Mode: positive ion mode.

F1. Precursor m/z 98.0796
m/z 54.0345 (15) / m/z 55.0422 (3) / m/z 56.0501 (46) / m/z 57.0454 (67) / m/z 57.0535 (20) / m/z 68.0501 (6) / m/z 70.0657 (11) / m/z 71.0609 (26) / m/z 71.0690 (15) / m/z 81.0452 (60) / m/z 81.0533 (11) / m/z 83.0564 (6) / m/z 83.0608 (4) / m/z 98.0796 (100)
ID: Mass differences fit NH3 to 81.0533, HCN to 71.0690. No formula scored well. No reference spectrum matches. RT 1379 s.

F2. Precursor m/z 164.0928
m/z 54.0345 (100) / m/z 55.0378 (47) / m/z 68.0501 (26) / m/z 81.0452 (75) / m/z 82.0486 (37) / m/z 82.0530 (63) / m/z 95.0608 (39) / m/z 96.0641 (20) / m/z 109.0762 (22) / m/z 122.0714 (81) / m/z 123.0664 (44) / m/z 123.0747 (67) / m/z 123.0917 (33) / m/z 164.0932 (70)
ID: Candidate ion formulas, none certain: C7H10N5+ (66% of fragment height). The first would be C7H9N5 as [M+H]+. If C7H10N5+: assigned ions: 123.0664 C5H7N4+, 122.0714 C6H8N3+, 109.0762 C6H9N2+, 95.0608 C5H7N2+, 81.0452 C4H5N2+, 68.0501 C4H6N+, 54.0345 C3H4N+. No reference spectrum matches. RT 1290 s.

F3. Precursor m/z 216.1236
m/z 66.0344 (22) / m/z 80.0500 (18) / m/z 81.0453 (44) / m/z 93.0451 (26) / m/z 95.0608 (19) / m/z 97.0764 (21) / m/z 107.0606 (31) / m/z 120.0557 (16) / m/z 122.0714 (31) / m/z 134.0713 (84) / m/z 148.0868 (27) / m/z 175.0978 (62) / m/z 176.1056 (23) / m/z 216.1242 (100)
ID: Composition C11H14N5+; not identified further. A better scan would help confirm this. Confidence 0.96. RT 1316 s.
Peak assignments: 216.1242: precursor; 176.1056: C9H12N4+•; 175.0978: C9H11N4+ (C2H3N lost); 148.0868: C8H10N3+ (C3H4N2 lost); 134.0713: C7H8N3+ (C4H6N2 lost); 122.0714: C6H8N3+ (C5H6N2 lost); 120.0557: C6H6N3+ (C5H8N2 lost); 107.0606: C6H7N2+; 97.0764: C5H9N2+; 95.0608: C5H7N2+; 93.0451: C5H5N2+; 81.0453: C4H5N2+; 80.0500: C5H6N+; 66.0344: C4H4N+

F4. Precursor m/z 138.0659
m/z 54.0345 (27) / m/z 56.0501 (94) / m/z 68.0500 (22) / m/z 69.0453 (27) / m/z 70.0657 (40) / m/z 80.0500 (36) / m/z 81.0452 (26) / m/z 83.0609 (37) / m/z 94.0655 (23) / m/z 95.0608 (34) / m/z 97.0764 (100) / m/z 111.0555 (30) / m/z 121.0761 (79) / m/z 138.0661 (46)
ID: Composition C6H8N3O+; not identified further. Confidence 1.00. RT 1300 s.
Peak assignments: 138.0661: precursor; 111.0555: C5H7N2O+ (HCN lost); 95.0608: C5H7N2+ (HNCO lost); 83.0609: C4H7N2+ (C2HNO lost); 81.0452: C4H5N2+ (C2H3NO lost); 80.0500: C5H6N+ (CH2N2O lost); 70.0657: C4H8N+ (C2N2O lost); 69.0453: C3H5N2+ (C3H3NO lost); 68.0500: C4H6N+ (C2H2N2O lost); 56.0501: C3H6N+ (C3H2N2O lost); 54.0345: C3H4N+ (C3H4N2O lost)

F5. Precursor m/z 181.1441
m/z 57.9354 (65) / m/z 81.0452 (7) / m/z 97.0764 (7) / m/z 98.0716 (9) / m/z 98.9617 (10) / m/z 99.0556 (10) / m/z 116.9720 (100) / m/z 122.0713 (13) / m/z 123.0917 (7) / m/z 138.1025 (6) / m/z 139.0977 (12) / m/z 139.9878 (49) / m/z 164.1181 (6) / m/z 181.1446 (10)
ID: Composition C9H17N4+; not identified further. This ion alone may not settle the call. Some main peaks are unassigned, so the spectrum may be mixed. RT 1369 s.

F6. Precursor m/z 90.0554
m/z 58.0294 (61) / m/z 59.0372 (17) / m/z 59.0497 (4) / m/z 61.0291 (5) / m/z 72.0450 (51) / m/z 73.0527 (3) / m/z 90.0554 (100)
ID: C3H8NO2+; most likely C3H7NO2 as [M+H]+. No structure assigned. Confidence 0.88. RT 1299 s.
Peak assignments: 90.0554: precursor; 72.0450: C3H6NO+ (H2O lost); 61.0291: C2H5O2+ (CH3N lost); 58.0294: C2H4NO+ (CH4O lost)
Ranked candidates for C3H7NO2 [M+H]+: Alanine, CC(N)C(=O)O, p=0.22; methoxyacetamide, COCC(N)=O, p=0.03; 2-aminocyclopropane-1,1-diol, NC1CC1(O)O, p=0.03; other, p=0.72

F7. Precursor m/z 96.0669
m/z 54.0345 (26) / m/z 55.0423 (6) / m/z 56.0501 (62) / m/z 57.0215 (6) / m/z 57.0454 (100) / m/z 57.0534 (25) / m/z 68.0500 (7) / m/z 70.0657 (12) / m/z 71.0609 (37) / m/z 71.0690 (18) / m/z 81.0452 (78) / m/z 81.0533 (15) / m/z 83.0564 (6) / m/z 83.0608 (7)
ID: Small ions: 83.0608 C4H7N2+, 81.0452 C4H5N2+, 68.0500 C4H6N+, 57.0454 C2H5N2+, 56.0501 C3H6N+, 54.0345 C3H4N+. No formula scored well. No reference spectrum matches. RT 1231 s.

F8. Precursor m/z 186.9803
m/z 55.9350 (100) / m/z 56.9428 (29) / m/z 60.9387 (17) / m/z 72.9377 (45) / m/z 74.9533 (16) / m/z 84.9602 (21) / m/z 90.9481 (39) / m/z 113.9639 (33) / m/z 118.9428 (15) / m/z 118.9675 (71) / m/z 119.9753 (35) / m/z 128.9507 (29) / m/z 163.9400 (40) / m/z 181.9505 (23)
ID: Reads as inorganic or metal-containing ion. Confidence 0.80. RT 1397 s.

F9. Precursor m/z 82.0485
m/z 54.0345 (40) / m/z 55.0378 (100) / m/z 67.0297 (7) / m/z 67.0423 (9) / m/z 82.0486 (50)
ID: Mass differences fit HCN to 55.0378. No formula scored well. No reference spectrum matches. RT 1389 s.

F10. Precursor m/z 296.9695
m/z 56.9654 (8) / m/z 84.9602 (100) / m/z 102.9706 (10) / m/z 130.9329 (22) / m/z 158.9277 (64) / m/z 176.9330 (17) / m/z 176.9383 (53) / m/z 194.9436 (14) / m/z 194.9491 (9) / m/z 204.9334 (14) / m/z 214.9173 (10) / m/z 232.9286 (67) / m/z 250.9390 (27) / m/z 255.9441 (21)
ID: Reads as inorganic or metal-containing ion. Confidence 0.80. RT 1396 s.

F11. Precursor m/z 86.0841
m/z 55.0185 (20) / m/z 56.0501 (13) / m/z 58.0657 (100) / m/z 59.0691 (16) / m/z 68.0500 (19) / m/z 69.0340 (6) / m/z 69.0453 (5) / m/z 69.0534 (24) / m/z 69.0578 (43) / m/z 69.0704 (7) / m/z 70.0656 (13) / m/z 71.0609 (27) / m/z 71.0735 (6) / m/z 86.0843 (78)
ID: Mass differences fit NH3 to 69.0578. Small ions: 71.0609 C3H7N2+, 70.0656 C4H8N+, 58.0657 C3H8N+, 56.0501 C3H6N+. No formula scored well. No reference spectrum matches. RT 1392 s.

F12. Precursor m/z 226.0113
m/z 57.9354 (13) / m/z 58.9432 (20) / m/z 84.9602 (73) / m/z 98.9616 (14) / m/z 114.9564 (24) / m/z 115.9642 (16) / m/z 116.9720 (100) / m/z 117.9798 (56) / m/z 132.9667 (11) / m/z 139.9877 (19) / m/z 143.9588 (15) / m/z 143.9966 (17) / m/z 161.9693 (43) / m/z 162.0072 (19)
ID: Reads as inorganic or metal-containing ion. Confidence 0.80. RT 1396 s.

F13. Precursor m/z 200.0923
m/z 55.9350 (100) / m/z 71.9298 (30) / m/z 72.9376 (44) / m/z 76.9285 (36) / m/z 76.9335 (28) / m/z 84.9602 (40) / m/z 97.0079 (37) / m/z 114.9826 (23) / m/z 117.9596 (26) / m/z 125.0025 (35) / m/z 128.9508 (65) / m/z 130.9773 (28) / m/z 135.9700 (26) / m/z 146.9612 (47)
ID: Composition C10H10N5+; not identified further. A better scan would help confirm this. Some main peaks are unassigned, so the spectrum may be mixed. RT 1394 s.

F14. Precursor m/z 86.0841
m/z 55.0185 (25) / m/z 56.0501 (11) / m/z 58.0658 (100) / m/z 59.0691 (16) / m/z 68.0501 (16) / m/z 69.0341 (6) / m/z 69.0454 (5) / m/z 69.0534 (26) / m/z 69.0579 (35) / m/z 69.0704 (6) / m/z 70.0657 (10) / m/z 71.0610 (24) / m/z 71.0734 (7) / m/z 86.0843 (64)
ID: Mass differences fit NH3 to 69.0579. Small ions: 71.0610 C3H7N2+, 70.0657 C4H8N+, 58.0658 C3H8N+, 56.0501 C3H6N+. No formula scored well. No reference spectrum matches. RT 1306 s.

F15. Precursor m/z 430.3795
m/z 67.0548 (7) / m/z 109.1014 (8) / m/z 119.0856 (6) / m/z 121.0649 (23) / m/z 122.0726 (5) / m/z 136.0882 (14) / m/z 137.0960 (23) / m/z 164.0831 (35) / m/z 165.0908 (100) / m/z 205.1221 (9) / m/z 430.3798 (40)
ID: Small ions: 121.0649 C8H9O+, 119.0856 C9H11+, 109.1014 C8H13+, 67.0548 C5H7+. No formula scored well. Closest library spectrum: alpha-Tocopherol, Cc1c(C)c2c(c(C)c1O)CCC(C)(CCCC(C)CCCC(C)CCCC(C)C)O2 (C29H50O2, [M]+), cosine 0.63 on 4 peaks; too weak to name it. RT 1365 s.

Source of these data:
Organism or sample type: Arabidopsis thaliana
MS platform: Q Exactive
Sample: treatment: wounding; genotype: wild type (Col); method: C18 reverse phase, positive ESI, Q Exactive; extract: methanol-water (1:1); material: leaves; time: 3 h after wounding; setting: ambient light
Dataset: Athaliana WT mutant 0-6h positive mode
